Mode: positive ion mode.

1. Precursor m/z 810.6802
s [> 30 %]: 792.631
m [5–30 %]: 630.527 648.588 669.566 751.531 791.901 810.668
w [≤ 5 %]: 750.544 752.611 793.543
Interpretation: Best ion formula, uncertain: C48H92NO8+. Some main peaks are unassigned, so the spectrum may be mixed. Elutes at 23.7 min.

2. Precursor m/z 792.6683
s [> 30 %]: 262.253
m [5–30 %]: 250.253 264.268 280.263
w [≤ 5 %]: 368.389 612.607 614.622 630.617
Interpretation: Tentatively the lipid HexCer 42:2;O2 (C48H91NO8, [M+H-H2O]+). Confidence 0.61. Elutes at 23.7 min.
Fragment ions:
- m/z 250.253 C17H32N+
- m/z 262.253 C18H32N+
- m/z 264.268 C18H34N+
- m/z 280.263 C18H34NO+
- m/z 614.622 C42H80NO+ (C6H10O6 lost)

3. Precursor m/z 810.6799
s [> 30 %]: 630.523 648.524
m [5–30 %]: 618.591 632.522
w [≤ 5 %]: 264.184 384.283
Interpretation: Best ion formula, uncertain: C48H92NO8+. Some main peaks are unassigned, so the spectrum may be mixed. Elutes at 24.2 min.

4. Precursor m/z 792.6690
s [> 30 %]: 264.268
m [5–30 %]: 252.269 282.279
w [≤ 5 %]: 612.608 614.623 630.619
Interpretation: Probably HexCer 42:2;O2, C48H91NO8, as [M+H-H2O]+. Confidence 0.73. Elutes at 23.4 min.
Fragment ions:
- m/z 252.269 C17H34N+
- m/z 264.268 C18H34N+
- m/z 282.279 C18H36NO+
- m/z 614.623 C42H80NO+ (C6H10O6 lost)

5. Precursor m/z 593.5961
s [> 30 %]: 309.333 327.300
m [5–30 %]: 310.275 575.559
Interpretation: Best ion formula, uncertain: C38H77N2O2+. Some main peaks are unassigned, so the spectrum may be mixed. Elutes at 23.9 min.

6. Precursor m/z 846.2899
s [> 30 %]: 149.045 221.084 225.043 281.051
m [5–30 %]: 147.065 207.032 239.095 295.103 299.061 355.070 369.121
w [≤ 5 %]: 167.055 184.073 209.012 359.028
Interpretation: By mass alone: 149.045 C5H9O5+, 147.065 C6H11O4+. Elutes at 24.4 min.

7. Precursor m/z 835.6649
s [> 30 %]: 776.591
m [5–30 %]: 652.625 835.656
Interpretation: Probably SM 42:2;O2, C47H93N2O6P, as [M+Na]+. Confidence 0.74. Elutes at 23.4 min.
Fragment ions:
- m/z 776.591 C44H84NNaO6P+ (C3H9N lost)
- m/z 835.656 precursor

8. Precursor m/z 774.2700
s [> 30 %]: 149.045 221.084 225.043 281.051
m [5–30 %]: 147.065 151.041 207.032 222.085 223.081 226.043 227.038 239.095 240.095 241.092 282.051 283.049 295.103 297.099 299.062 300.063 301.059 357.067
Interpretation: By mass alone: 149.045 C5H9O5+, 147.065 C6H11O4+. Elutes at 23.8 min.

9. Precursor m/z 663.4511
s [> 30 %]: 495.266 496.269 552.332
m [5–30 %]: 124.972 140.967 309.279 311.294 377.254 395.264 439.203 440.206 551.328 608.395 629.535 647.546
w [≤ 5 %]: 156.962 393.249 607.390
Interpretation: [M+H]+ of C42H63O4P; best candidate, uncertain: Tris(2,4-di-tert-butylphenyl)phosphate, CC(C)(C)c1ccc(OP(=O)(Oc2ccc(C(C)(C)C)cc2C(C)(C)C)Oc2ccc(C(C)(C)C)cc2C(C)(C)C)c(C(C)(C)C)c1. Elutes at 24.2 min.

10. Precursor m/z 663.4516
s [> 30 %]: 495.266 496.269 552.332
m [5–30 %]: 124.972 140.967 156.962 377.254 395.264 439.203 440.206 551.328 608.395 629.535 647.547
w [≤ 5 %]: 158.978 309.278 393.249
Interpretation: Best ion formula, uncertain: C42H64O4P+. Elutes at 24.6 min.

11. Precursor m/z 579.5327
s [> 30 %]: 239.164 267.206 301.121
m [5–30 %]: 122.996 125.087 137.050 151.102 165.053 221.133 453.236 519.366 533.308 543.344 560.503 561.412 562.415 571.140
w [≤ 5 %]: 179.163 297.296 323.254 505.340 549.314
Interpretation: The ion is C37H71O4+. This scan alone may not settle the call. Elutes at 24.3 min.

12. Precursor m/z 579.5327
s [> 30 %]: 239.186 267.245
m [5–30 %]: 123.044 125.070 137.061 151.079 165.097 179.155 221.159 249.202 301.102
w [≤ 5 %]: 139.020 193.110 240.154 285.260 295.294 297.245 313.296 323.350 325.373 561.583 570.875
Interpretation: The ion is C37H71O4+. This scan alone may not settle the call. Elutes at 24.1 min.

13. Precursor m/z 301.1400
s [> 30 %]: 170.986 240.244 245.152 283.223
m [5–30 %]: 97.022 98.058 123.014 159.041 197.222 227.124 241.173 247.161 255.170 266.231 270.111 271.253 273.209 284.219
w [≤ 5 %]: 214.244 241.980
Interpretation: Best ion formula, uncertain: C16H22NaO4+. This scan alone may not settle the call. Elutes at 23.6 min.

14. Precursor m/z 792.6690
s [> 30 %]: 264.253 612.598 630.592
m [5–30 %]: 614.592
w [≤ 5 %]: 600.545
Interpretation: Best ion formula, uncertain: C48H90NO7+. This scan alone may not settle the call. Elutes at 23.4 min.

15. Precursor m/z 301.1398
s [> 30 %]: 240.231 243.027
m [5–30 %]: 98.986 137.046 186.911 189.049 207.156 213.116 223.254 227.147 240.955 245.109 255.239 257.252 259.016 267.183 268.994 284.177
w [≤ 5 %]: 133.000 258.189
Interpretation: Best ion formula, uncertain: C16H22NaO4+. This scan alone may not settle the call. Elutes at 24.1 min.

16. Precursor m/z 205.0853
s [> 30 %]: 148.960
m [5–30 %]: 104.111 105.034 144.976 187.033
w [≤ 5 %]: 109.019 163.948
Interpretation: Best ion formula, uncertain: C12H13O3+. This scan alone may not settle the call. Some main peaks are unassigned, so the spectrum may be mixed. Elutes at 23.5 min.

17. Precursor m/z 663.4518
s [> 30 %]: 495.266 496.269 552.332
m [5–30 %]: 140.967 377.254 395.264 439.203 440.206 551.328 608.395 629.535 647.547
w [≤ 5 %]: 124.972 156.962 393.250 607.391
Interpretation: [M+H]+ of C42H63O4P; best candidate, uncertain: Tris(2,4-di-tert-butylphenyl)phosphate, CC(C)(C)c1ccc(OP(=O)(Oc2ccc(C(C)(C)C)cc2C(C)(C)C)Oc2ccc(C(C)(C)C)cc2C(C)(C)C)c(C(C)(C)C)c1. Elutes at 23.6 min.

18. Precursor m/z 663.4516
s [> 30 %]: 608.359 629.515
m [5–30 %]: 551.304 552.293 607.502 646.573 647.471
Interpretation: The ion is C42H64O4P+. This scan alone may not settle the call. Some main peaks are unassigned, so the spectrum may be mixed. Elutes at 24.6 min.

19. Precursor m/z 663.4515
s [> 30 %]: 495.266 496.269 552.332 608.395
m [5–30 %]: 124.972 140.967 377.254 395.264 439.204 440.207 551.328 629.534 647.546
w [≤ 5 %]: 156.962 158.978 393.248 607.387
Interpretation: [M+H]+ of C42H63O4P; best candidate, uncertain: Tris(2,4-di-tert-butylphenyl)phosphate, CC(C)(C)c1ccc(OP(=O)(Oc2ccc(C(C)(C)C)cc2C(C)(C)C)Oc2ccc(C(C)(C)C)cc2C(C)(C)C)c(C(C)(C)C)c1. Elutes at 24.7 min.

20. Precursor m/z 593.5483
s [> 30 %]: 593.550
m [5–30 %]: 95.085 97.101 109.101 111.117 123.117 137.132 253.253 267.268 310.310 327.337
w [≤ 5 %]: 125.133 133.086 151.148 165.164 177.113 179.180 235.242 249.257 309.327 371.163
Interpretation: Best ion formula, uncertain: C38H73O4+. Elutes at 24.6 min.
Fragment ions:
- m/z 95.085 C7H11+
- m/z 97.101 C7H13+
- m/z 109.101 C8H13+
- m/z 111.117 C8H15+
- m/z 123.117 C9H15+
- m/z 125.133 C9H17+
- m/z 137.132 C10H17+
- m/z 151.148 C11H19+
- m/z 165.164 C12H21+
- m/z 179.180 C13H23+
- m/z 235.242 C17H31+
- m/z 249.257 C18H33+
- m/z 253.253 C17H33O+
- m/z 267.268 C18H35O+
- m/z 593.550 precursor

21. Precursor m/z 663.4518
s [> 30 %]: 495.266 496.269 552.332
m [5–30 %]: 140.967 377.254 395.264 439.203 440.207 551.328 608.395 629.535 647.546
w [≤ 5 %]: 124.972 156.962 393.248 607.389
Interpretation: [M+H]+ of C42H63O4P; best candidate, uncertain: Tris(2,4-di-tert-butylphenyl)phosphate, CC(C)(C)c1ccc(OP(=O)(Oc2ccc(C(C)(C)C)cc2C(C)(C)C)Oc2ccc(C(C)(C)C)cc2C(C)(C)C)c(C(C)(C)C)c1. Elutes at 23.9 min.

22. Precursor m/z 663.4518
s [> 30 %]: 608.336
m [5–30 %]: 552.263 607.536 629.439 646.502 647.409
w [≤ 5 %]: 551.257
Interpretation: The ion is C42H64O4P+. This scan alone may not settle the call. Some main peaks are unassigned, so the spectrum may be mixed. Elutes at 23.9 min.

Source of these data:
Instrument: LTQ Velos ETD
Study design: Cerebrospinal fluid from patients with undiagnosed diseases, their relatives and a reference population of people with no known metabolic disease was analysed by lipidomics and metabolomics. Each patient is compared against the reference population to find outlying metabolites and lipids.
Method: LC-MS/MS lipidomics, positive mode
Run type: pooled QC
Title: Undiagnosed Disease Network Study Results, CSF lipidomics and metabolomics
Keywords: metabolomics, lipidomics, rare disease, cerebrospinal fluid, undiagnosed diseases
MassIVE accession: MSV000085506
